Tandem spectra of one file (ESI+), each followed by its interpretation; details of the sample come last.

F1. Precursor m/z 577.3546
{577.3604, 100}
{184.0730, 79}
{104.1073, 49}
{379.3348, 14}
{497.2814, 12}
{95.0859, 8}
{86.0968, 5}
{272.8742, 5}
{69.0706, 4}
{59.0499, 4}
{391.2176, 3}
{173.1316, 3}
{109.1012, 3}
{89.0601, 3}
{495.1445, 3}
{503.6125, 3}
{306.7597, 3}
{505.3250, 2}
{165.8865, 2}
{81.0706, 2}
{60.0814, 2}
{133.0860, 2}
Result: Small ions: 104.1073 C5H14NO+, 95.0859 C7H11+, 86.0968 C5H12N+. Commonly read as 104.1073 (choline), though other structures fit. Formula: undetermined. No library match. Elutes at 2102 s.

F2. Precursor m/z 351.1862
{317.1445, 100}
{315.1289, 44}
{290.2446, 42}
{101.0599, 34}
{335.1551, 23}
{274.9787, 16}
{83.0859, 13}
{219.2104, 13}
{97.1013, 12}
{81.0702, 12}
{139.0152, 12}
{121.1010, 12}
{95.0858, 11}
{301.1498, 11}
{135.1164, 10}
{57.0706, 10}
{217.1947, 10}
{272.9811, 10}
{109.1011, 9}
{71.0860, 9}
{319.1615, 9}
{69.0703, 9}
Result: Small ions: 121.1010 C9H13+, 109.1011 C8H13+, 101.0599 C5H9O2+, 97.1013 C7H13+, 95.0858 C7H11+, 83.0859 C6H11+, 81.0702 C6H9+, 71.0860 C5H11+, 69.0703 C5H9+, 57.0706 C4H9+. Formula: undetermined. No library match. Elutes at 1993 s.

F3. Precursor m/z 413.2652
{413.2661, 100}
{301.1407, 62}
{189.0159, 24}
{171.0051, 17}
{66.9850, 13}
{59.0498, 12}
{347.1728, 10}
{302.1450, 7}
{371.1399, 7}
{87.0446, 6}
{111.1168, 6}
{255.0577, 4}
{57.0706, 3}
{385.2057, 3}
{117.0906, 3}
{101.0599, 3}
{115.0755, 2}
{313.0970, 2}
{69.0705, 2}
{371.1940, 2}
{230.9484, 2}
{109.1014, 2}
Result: Tentative composition C24H38NaO4+. Elutes at 2116 s.

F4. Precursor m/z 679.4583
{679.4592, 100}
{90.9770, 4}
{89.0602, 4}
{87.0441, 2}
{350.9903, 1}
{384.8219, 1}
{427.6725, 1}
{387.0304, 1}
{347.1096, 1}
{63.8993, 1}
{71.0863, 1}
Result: Tentative composition C33H68NaO12+. Another ion of the same compound would help confirm this. Elutes at 1974 s.

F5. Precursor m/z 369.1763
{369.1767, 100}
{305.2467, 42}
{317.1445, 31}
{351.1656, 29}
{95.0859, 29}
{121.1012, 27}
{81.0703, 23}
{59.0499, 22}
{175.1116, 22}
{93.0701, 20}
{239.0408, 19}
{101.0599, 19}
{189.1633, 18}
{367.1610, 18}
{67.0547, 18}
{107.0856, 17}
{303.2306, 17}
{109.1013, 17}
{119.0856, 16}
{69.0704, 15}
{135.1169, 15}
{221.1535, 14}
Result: Small ions: 135.1169 C10H15+, 121.1012 C9H13+, 119.0856 C9H11+, 109.1013 C8H13+, 107.0856 C8H11+, 101.0599 C5H9O2+, 95.0859 C7H11+, 93.0701 C7H9+, 81.0703 C6H9+, 69.0704 C5H9+, 67.0547 C5H7+, 59.0499 C3H7O+. Formula: undetermined. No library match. Elutes at 1968 s.

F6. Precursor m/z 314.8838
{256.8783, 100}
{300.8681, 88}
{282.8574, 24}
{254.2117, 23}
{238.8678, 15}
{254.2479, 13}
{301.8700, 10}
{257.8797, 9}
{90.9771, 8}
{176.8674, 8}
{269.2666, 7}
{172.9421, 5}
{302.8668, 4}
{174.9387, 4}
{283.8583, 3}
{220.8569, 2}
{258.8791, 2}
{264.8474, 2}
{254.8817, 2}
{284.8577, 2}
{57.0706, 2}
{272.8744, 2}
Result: Likely inorganic or metal-containing ion. Confidence 0.80. Elutes at 2007 s.

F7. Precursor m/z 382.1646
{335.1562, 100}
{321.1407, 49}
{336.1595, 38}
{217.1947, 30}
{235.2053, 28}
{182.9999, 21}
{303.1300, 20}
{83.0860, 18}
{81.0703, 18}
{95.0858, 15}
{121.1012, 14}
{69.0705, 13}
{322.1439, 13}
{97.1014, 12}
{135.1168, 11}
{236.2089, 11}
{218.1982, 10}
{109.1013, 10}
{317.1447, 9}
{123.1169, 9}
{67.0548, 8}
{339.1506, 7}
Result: Small ions: 135.1168 C10H15+, 123.1169 C9H15+, 121.1012 C9H13+, 109.1013 C8H13+, 97.1014 C7H13+, 95.0858 C7H11+, 83.0860 C6H11+, 81.0703 C6H9+, 69.0705 C5H9+, 67.0548 C5H7+. Formula: undetermined. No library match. Elutes at 2059 s.

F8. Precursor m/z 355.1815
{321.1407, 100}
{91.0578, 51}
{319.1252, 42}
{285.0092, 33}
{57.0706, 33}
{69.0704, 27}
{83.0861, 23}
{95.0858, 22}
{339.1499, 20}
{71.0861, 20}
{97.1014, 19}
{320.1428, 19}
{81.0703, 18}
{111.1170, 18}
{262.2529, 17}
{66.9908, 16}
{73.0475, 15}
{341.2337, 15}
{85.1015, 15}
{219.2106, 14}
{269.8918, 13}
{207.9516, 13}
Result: Small ions: 111.1170 C8H15+, 97.1014 C7H13+, 95.0858 C7H11+, 85.1015 C6H13+, 83.0861 C6H11+, 81.0703 C6H9+, 71.0861 C5H11+, 69.0704 C5H9+. Formula: undetermined. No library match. Elutes at 2034 s.

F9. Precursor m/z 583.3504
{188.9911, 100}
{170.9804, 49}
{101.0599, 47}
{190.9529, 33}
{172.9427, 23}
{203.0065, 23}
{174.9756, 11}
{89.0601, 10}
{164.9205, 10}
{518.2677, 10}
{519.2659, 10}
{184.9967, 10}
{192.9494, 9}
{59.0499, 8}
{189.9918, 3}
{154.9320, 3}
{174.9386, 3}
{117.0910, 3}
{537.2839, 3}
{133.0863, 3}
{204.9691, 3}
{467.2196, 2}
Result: Small ions: 101.0599 C5H9O2+, 89.0601 C4H9O2+, 59.0499 C3H7O+. Formula: undetermined. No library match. Elutes at 2117 s.

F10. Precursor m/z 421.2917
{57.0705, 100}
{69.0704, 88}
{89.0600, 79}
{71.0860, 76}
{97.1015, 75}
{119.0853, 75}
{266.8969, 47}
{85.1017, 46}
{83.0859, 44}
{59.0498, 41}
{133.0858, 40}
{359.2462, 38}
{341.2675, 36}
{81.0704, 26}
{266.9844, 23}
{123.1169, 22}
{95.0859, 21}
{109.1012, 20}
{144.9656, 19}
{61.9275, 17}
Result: Small ions: 133.0858 C6H13O3+, 123.1169 C9H15+, 119.0853 C9H11+, 109.1012 C8H13+, 97.1015 C7H13+, 95.0859 C7H11+, 89.0600 C4H9O2+, 85.1017 C6H13+, 83.0859 C6H11+, 81.0704 C6H9+, 71.0860 C5H11+, 69.0704 C5H9+, 59.0498 C3H7O+, 57.0705 C4H9+. Commonly read as 133.0858 (polyethylene glycol unit), 89.0600 (polyethylene glycol unit), though other structures fit. Formula: undetermined. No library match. Elutes at 2081 s.

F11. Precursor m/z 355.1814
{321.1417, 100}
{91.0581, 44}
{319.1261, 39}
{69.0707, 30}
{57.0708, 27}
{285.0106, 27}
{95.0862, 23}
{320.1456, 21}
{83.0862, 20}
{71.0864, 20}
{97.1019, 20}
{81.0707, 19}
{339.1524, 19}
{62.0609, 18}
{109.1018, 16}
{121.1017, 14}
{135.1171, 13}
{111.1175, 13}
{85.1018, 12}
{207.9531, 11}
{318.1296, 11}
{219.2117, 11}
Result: Precursor loses H2O + NH3 to 320.1456. Small ions: 135.1171 C10H15+, 121.1017 C9H13+, 111.1175 C8H15+, 109.1018 C8H13+, 97.1019 C7H13+, 95.0862 C7H11+, 85.1018 C6H13+, 83.0862 C6H11+. Formula: undetermined. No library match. Elutes at 2013 s.

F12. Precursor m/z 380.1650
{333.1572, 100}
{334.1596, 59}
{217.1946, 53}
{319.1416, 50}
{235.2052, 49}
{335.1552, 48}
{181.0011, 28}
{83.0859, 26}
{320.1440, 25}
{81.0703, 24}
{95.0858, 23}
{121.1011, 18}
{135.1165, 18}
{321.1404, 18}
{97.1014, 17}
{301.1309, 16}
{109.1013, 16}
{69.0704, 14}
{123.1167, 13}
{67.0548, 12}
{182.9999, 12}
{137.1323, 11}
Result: Precursor loses CH2O2 to 334.1596. Small ions: 137.1323 C10H17+, 123.1167 C9H15+, 121.1011 C9H13+, 109.1013 C8H13+, 97.1014 C7H13+, 95.0858 C7H11+, 83.0859 C6H11+, 81.0703 C6H9+, 69.0704 C5H9+, 67.0548 C5H7+. Formula: undetermined. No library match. Elutes at 2061 s.

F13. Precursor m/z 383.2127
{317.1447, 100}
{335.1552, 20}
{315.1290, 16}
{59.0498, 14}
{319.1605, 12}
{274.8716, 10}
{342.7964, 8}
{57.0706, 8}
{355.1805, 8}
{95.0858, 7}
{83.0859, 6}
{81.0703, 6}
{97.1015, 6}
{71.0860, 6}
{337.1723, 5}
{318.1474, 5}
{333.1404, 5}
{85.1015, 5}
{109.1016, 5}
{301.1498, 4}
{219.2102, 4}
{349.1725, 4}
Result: Small ions: 97.1015 C7H13+, 95.0858 C7H11+, 83.0859 C6H11+, 81.0703 C6H9+, 71.0860 C5H11+, 59.0498 C3H7O+, 57.0706 C4H9+. Formula: undetermined. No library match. Elutes at 2007 s.

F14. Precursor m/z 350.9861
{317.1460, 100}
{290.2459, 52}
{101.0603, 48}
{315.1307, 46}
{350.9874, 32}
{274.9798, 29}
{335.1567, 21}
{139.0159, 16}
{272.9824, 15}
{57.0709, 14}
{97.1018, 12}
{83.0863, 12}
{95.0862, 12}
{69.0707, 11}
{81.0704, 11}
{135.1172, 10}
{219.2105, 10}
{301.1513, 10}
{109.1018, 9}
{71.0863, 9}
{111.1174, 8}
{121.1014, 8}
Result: Tentative composition C9H18Cl3NaO4P+. What was isolated is the M+2 isotope of that ion. Elutes at 2013 s.

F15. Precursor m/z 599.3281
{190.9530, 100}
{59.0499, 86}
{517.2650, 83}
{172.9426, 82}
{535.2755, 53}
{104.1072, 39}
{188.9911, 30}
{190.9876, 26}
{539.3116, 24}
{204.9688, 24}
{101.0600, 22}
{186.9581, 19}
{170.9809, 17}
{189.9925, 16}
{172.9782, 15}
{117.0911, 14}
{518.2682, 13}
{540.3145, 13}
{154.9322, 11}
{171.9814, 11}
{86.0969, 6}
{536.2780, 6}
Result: Small ions: 117.0911 C6H13O2+, 104.1072 C5H14NO+, 101.0600 C5H9O2+, 86.0969 C5H12N+. Commonly read as 104.1072 (choline), though other structures fit. Formula: undetermined. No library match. Elutes at 2076 s.

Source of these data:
Species: Bathymodiolus brooksi
Mass spectrometer: Q Exactive
Study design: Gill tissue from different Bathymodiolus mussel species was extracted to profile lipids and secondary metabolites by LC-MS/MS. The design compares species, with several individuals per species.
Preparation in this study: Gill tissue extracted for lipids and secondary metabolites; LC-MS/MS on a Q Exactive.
Material: gill tissue
Study: Bathymodiolus comp
Tags: metabolomics
